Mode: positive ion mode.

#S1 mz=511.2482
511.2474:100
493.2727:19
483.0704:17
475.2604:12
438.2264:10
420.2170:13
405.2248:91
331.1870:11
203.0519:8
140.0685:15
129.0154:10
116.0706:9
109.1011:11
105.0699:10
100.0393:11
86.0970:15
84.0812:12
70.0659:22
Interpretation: Neutral losses: C6H12O6 to 331.1870. Small ions: 116.0706 C5H10NO2+, 109.1011 C8H13+, 105.0699 C8H9+, 100.0393 C4H6NO2+, 86.0970 C5H12N+, 84.0812 C5H10N+. Possible markers: 86.0970 (leucine or isoleucine immonium). Formula: undetermined. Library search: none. Observed at 586 s.

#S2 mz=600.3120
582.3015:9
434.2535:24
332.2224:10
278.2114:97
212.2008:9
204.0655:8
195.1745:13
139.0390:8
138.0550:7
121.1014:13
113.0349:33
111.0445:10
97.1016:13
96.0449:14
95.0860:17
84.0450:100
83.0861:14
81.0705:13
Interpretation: Candidate ion formulas, none certain: C28H46N3O11+, score 0.68. The first would be C28H45N3O11 as [M+H]+. Assuming C28H46N3O11+: peaks explained: 582.3015 C28H44N3O10+, 434.2535 C24H36NO6+, 332.2224 C20H30NO3+, 278.2114 C17H28NO2+, 212.2008 C13H26NO+, 204.0655 C11H10NO3+, 195.1745 C13H23O+, 139.0390 C7H7O3+, 138.0550 C7H8NO2+, 121.1014 C9H13+, 113.0349 C4H5N2O2+, 111.0445 C6H7O2+, 97.1016 C7H13+, 96.0449 C5H6NO+, 95.0860 C7H11+, 84.0450 C4H6NO+, 83.0861 C6H11+, 81.0705 C6H9+. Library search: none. Observed at 589 s.

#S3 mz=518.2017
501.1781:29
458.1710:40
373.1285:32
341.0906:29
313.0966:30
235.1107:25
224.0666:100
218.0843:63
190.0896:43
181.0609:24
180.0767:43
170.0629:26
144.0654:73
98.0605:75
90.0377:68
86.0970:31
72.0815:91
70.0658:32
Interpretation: Small ions: 144.0654 C6H10NO3+, 98.0605 C5H8NO+, 86.0970 C5H12N+, 70.0658 C4H8N+. Possible markers: 86.0970 (leucine or isoleucine immonium), 70.0658 (proline immonium). Formula: undetermined. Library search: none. Observed at 596 s.

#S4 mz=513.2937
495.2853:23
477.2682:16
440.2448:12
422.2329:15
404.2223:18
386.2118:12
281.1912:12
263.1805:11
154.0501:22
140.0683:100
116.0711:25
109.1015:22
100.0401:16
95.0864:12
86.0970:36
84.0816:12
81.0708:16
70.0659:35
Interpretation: Neutral losses: H2O to 495.2853. Small ions: 154.0501 C7H8NO3+, 116.0711 C5H10NO2+, 109.1015 C8H13+, 86.0970 C5H12N+. Possible markers: 86.0970 (leucine or isoleucine immonium). Formula: undetermined. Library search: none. Observed at 605 s.

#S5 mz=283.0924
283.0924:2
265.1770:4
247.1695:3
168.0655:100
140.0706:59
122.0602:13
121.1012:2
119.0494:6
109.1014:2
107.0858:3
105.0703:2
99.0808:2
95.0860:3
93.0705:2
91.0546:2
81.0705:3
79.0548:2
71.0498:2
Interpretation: Ion C12H15N2O6+, likely [M+H]+ of C12H14N2O6; structure open. Estimated probability 0.87. Observed at 611 s.
Peaks:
  m/z 119.0494 C8H7O+
  m/z 122.0602 C7H8NO+
  m/z 140.0706 C7H10NO2+
  m/z 168.0655 C8H10NO3+
  m/z 283.0924 C12H15N2O6+ precursor
Ranked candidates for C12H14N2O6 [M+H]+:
  O=C(CCCn1c(O)ccc1O)On1c(O)ccc1O, p=0.37
  something else, p=0.63

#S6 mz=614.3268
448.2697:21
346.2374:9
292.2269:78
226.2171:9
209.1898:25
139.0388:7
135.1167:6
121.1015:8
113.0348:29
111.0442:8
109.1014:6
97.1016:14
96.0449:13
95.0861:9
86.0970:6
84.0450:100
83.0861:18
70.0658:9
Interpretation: Tentative composition C29H48N3O11+. Estimated probability 0.56. Observed at 611 s.
Peaks:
  m/z 70.0658 C4H8N+
  m/z 83.0861 C6H11+
  m/z 84.0450 C4H6NO+
  m/z 86.0970 C5H12N+
  m/z 95.0861 C7H11+
  m/z 96.0449 C5H6NO+
  m/z 97.1016 C7H13+
  m/z 109.1014 C8H13+
  m/z 111.0442 C6H7O2+
  m/z 113.0348 C4H5N2O2+
  m/z 121.1015 C9H13+
  m/z 135.1167 C10H15+
  m/z 139.0388 C7H7O3+
  m/z 209.1898 C14H25O+
  m/z 226.2171 C14H28NO+
  m/z 292.2269 C18H30NO2+
  m/z 346.2374 C21H32NO3+
  m/z 448.2697 C25H38NO6+

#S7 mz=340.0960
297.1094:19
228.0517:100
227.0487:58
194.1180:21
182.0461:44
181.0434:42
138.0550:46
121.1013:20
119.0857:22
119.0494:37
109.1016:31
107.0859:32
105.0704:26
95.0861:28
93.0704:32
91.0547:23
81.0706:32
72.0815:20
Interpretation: Small ions: 138.0550 C7H8NO2+, 121.1013 C9H13+, 119.0857 C9H11+, 109.1016 C8H13+, 107.0859 C8H11+, 105.0704 C8H9+, 95.0861 C7H11+, 93.0704 C7H9+, 91.0547 C7H7+. Possible markers: 91.0547 (benzyl or tropylium). Formula: undetermined. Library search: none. Observed at 618 s.

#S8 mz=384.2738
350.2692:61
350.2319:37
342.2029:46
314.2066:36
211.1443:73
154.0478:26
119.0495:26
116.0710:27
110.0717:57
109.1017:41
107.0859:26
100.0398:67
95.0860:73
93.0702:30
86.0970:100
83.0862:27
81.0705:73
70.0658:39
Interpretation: Tentative composition C21H38NO5+. Estimated probability 0.89. Observed at 621 s.
Peaks:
  m/z 81.0705 C6H9+
  m/z 83.0862 C6H11+
  m/z 93.0702 C7H9+
  m/z 95.0860 C7H11+
  m/z 107.0859 C8H11+
  m/z 109.1017 C8H13+
  m/z 119.0495 C8H7O+

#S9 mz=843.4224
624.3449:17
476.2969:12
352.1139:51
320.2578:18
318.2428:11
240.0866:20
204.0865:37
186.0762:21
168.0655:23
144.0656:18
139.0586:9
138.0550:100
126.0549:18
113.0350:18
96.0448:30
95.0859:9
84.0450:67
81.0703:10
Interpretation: Small ions: 168.0655 C8H10NO3+, 144.0656 C6H10NO3+, 138.0550 C7H8NO2+, 126.0549 C6H8NO2+, 113.0350 C4H5N2O2+, 96.0448 C5H6NO+, 95.0859 C7H11+, 84.0450 C4H6NO+, 81.0703 C6H9+. Possible markers: 84.0450 (glutamate or glutamine fragment). Formula: undetermined. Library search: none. Observed at 629 s.

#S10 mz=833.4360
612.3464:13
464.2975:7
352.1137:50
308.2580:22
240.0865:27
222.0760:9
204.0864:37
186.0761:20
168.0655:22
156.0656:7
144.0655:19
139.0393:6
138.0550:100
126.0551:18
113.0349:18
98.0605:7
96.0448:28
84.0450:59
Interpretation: Small ions: 168.0655 C8H10NO3+, 156.0656 C7H10NO3+, 144.0655 C6H10NO3+, 139.0393 C7H7O3+, 138.0550 C7H8NO2+, 126.0551 C6H8NO2+, 113.0349 C4H5N2O2+, 98.0605 C5H8NO+, 96.0448 C5H6NO+, 84.0450 C4H6NO+. Possible markers: 84.0450 (glutamate or glutamine fragment). Formula: undetermined. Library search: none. Observed at 636 s.

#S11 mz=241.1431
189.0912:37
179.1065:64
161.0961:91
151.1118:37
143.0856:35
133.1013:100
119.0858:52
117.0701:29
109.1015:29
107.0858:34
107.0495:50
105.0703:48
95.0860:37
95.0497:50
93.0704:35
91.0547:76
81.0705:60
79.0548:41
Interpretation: Neutral losses: C5H8O4 to 109.1015, C6H10O4 to 95.0860. Small ions: 151.1118 C10H15O+, 133.1013 C10H13+, 119.0858 C9H11+, 109.1015 C8H13+, 107.0858 C8H11+, 107.0495 C7H7O+, 105.0703 C8H9+, 95.0860 C7H11+, 95.0497 C6H7O+, 93.0704 C7H9+, 91.0547 C7H7+, 81.0705 C6H9+, 79.0548 C6H7+. Possible markers: 91.0547 (benzyl or tropylium). Formula: undetermined. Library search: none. Observed at 638 s.

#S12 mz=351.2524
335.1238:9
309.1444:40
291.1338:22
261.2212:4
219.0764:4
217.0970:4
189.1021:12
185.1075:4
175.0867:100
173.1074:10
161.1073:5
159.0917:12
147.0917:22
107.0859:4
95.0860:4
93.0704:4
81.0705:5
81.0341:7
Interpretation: Ion formula C21H35O4+; adduct and structure open. A better scan would help confirm this. Much of the strong signal is not assigned to this ion. Observed at 638 s.

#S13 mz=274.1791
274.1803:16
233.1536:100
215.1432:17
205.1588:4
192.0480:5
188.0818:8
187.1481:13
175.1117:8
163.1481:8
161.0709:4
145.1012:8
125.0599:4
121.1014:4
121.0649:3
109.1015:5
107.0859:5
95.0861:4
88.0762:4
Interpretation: Tentative composition C17H24NO2+. Estimated probability 0.63. Observed at 641 s.
Peaks:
  m/z 107.0859 C8H11+
  m/z 109.1015 C8H13+
  m/z 125.0599 C7H9O2+
  m/z 145.1012 C11H13+
  m/z 163.1481 C12H19+
  m/z 175.1117 C12H15O+
  m/z 187.1481 C14H19+
  m/z 205.1588 C14H21O+
  m/z 215.1432 C15H19O+
  m/z 233.1536 C15H21O2+
  m/z 274.1803 C17H24NO2+ precursor

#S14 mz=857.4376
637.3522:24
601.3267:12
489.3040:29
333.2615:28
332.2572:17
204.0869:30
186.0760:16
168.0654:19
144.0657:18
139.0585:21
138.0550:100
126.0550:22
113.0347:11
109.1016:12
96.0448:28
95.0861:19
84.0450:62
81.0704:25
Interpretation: Ion C40H65N4O16+, likely [M+H]+ of C40H64N4O16; structure open. Estimated probability 0.77. Observed at 647 s.
Peaks:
  m/z 81.0704 C6H9+
  m/z 84.0450 C4H6NO+
  m/z 95.0861 C7H11+
  m/z 96.0448 C5H6NO+
  m/z 109.1016 C8H13+
  m/z 113.0347 C4H5N2O2+
  m/z 126.0550 C6H8NO2+
  m/z 138.0550 C7H8NO2+
  m/z 144.0657 C6H10NO3+
  m/z 168.0654 C8H10NO3+
  m/z 186.0760 C8H12NO4+
  m/z 204.0869 C8H14NO5+
  m/z 489.3040 C20H45N2O11+
  m/z 601.3267 C33H47NO9+•
  m/z 637.3522 C24H53N4O15+

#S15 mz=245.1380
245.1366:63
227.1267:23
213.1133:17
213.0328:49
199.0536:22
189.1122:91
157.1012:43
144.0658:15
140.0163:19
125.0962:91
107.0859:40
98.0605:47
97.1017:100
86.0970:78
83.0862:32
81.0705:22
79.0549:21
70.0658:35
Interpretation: Neutral losses: CH4O to 213.1133, C6H10O5 to 83.0862. Small ions: 125.0962 C8H13O+, 107.0859 C8H11+, 98.0605 C5H8NO+, 97.1017 C7H13+, 86.0970 C5H12N+, 83.0862 C6H11+, 81.0705 C6H9+, 79.0549 C6H7+, 70.0658 C4H8N+. Possible markers: 86.0970 (leucine or isoleucine immonium), 70.0658 (proline immonium). Formula: undetermined. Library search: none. Observed at 647 s.

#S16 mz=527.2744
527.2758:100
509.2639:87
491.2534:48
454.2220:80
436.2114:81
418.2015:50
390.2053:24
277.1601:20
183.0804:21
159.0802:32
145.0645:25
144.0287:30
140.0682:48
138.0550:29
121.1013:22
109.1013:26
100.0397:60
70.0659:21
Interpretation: Ion C29H39N2O7+, likely [M+H]+ of C29H38N2O7; structure open. Estimated probability 0.84. Observed at 656 s.
Peaks:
  m/z 70.0659 C4H8N+
  m/z 100.0397 C4H6NO2+
  m/z 109.1013 C8H13+
  m/z 121.1013 C9H13+
  m/z 138.0550 C7H8NO2+
  m/z 144.0287 C5H6NO4+
  m/z 145.0645 C10H9O+
  m/z 159.0802 C11H11O+
  m/z 183.0804 C13H11O+
  m/z 277.1601 C20H21O+
  m/z 390.2053 C22H30O6+•
  m/z 418.2015 C26H28NO4+
  m/z 436.2114 C26H30NO5+
  m/z 454.2220 C26H32NO6+
  m/z 491.2534 C29H35N2O5+
  m/z 509.2639 C29H37N2O6+
  m/z 527.2758 C29H39N2O7+ precursor
Ranked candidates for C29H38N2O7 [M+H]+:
  10-epi-hydroxymaltophilin, CCC1CC2CC3C4CC=CC(=O)NCCC(O)C5NC(=O)C(=C(O)C=CC4CC(=O)C3C2(O)C1C)C5=O, p=0.10
  something else, p=0.90

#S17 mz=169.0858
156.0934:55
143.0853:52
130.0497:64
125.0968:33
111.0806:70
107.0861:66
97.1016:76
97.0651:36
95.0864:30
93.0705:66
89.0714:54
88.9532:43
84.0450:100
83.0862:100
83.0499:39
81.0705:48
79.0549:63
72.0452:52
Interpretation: Neutral losses: CO2 to 125.0968, C2H2O3 to 95.0864, C3H2O3 to 83.0862. Small ions: 125.0968 C8H13O+, 111.0806 C7H11O+, 107.0861 C8H11+, 97.1016 C7H13+, 97.0651 C6H9O+, 93.0705 C7H9+, 89.0714 C3H9N2O+, 83.0862 C6H11+, 81.0705 C6H9+, 79.0549 C6H7+. Formula: undetermined. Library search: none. Observed at 657 s.

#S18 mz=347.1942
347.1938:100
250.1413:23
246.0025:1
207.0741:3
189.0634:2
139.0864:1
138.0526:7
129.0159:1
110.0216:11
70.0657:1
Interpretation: Tentative composition C17H28N2NaO4+. Estimated probability 0.84. Observed at 666 s.
Peaks:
  m/z 70.0657 C4H8N+
  m/z 110.0216 C3H5NNaO2+
  m/z 129.0159 C3H6NaO4+
  m/z 138.0526 C5H9NNaO2+
  m/z 189.0634 C8H10N2NaO2+
  m/z 207.0741 C8H12N2NaO3+
  m/z 250.1413 C12H21NNaO3+
  m/z 347.1938 C17H28N2NaO4+ precursor
Ranked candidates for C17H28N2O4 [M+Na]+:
  CC(C)C(NC(=O)C1CCCCC1)C(=O)N1CCCC1C(=O)O, p=0.12
  something else, p=0.88

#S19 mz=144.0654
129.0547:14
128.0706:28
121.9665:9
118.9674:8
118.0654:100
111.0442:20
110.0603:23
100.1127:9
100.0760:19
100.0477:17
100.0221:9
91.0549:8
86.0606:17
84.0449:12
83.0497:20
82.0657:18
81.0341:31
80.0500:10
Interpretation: Ion formula C6H10NO3+; adduct and structure open. Observed at 667 s.

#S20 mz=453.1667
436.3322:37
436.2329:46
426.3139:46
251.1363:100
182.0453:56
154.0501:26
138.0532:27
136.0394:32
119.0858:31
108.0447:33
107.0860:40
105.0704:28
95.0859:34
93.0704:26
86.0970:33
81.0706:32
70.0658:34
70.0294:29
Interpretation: Small ions: 154.0501 C7H8NO3+, 119.0858 C9H11+, 108.0447 C6H6NO+, 107.0860 C8H11+, 105.0704 C8H9+, 95.0859 C7H11+, 93.0704 C7H9+, 86.0970 C5H12N+, 70.0658 C4H8N+, 70.0294 C3H4NO+. Possible markers: 86.0970 (leucine or isoleucine immonium), 70.0658 (proline immonium). Formula: undetermined. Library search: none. Observed at 672 s.

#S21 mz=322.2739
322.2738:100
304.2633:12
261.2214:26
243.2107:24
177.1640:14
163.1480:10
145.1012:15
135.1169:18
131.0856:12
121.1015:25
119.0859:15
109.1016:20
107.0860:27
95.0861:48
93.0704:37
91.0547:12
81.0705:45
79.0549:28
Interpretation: Tentatively the lipid NAE 18:3 (C20H35NO2, [M+H]+). Estimated probability 0.57. Observed at 678 s.
Peaks:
  m/z 79.0549 C6H7+
  m/z 81.0705 C6H9+
  m/z 91.0547 C7H7+
  m/z 93.0704 C7H9+
  m/z 95.0861 C7H11+
  m/z 107.0860 C8H11+
  m/z 109.1016 C8H13+
  m/z 119.0859 C9H11+
  m/z 121.1015 C9H13+
  m/z 131.0856 C10H11+
  m/z 135.1169 C10H15+
  m/z 145.1012 C11H13+
  m/z 163.1480 C12H19+
  m/z 177.1640 C13H21+
  m/z 243.2107 C18H27+
  m/z 261.2214 C18H29O+
  m/z 304.2633 C20H34NO+
  m/z 322.2738 C20H36NO2+ precursor

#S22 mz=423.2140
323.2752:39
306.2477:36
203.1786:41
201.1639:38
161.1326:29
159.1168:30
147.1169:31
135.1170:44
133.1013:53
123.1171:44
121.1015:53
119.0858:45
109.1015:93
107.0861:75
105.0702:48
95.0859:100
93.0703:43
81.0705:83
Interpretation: Small ions: 161.1326 C12H17+, 159.1168 C12H15+, 147.1169 C11H15+, 135.1170 C10H15+, 133.1013 C10H13+, 123.1171 C9H15+, 121.1015 C9H13+, 119.0858 C9H11+, 109.1015 C8H13+, 107.0861 C8H11+, 105.0702 C8H9+, 95.0859 C7H11+, 93.0703 C7H9+, 81.0705 C6H9+. Formula: undetermined. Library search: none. Observed at 680 s.

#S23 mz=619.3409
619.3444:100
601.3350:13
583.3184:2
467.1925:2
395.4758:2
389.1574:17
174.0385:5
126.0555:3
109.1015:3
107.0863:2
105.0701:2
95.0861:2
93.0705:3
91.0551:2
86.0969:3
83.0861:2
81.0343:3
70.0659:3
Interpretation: Small ions: 126.0555 C6H8NO2+, 109.1015 C8H13+, 107.0863 C8H11+, 105.0701 C8H9+, 95.0861 C7H11+, 93.0705 C7H9+, 86.0969 C5H12N+, 83.0861 C6H11+. Possible markers: 86.0969 (leucine or isoleucine immonium). Formula: undetermined. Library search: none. Observed at 684 s.

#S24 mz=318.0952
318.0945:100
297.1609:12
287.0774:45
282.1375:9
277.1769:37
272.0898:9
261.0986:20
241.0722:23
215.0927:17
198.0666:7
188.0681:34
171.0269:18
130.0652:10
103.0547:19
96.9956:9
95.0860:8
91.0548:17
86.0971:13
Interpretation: Ion C14H17NNaO6+, likely [M+Na]+ of C14H17NO6; structure open. A better scan would help confirm this. Estimated probability 0.81. Observed at 685 s.
Peaks:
  m/z 86.0971 C5H12N+
  m/z 91.0548 C7H7+
  m/z 95.0860 C7H11+
  m/z 103.0547 C8H7+
  m/z 130.0652 C9H8N+
  m/z 171.0269 C5H8NaO5+
  m/z 188.0681 C9H11NNaO2+
  m/z 215.0927 C10H15O5+
  m/z 241.0722 C12H12NNaO3+•
  m/z 261.0986 C12H16NNaO4+•
  m/z 272.0898 C13H15NNaO4+
  m/z 287.0774 C13H14NNaO5+•
  m/z 318.0945 C14H17NNaO6+ precursor

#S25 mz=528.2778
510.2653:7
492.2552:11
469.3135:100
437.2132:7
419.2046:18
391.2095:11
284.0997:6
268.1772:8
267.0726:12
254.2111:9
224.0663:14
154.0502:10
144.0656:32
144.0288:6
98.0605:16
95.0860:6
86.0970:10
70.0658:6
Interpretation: Small ions: 154.0502 C7H8NO3+, 144.0656 C6H10NO3+, 98.0605 C5H8NO+, 95.0860 C7H11+, 86.0970 C5H12N+, 70.0658 C4H8N+. Formula: undetermined. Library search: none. Observed at 686 s.

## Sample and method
Species: Streptomyces clavuligerus
Instrument: Q Exactive
Sample: genotype: nocE overexpression; extract: methanol
Title: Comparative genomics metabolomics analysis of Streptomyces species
